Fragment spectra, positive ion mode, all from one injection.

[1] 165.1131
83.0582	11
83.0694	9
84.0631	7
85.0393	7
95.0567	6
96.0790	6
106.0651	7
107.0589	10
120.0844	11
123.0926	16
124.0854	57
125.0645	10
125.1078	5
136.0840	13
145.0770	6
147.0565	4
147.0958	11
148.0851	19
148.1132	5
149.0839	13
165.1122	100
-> Tentative composition C8H13N4+. Retention 10.0 min.

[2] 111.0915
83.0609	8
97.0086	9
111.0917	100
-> Ion formula C6H11N2+; adduct and structure open. A better scan would help confirm this. Retention 10.0 min.

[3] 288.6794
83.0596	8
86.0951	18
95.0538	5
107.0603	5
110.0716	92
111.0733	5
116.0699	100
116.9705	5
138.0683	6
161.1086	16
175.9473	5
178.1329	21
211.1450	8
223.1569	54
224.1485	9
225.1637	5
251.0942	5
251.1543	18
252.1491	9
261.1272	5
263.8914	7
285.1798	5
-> Formula: undetermined. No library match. Retention 10.0 min.

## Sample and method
Species named by the depositors: Homo sapiens
Mass spectrometer: maXis
Method: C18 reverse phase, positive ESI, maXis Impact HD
Material: culture supernatant
Medium: tryptic soy broth
Extract: SPE, 100% methanol elution
Setting: anaerobic
Strain: Actinomyces viscosus C505
Data set: HMP cultures full set
Accession: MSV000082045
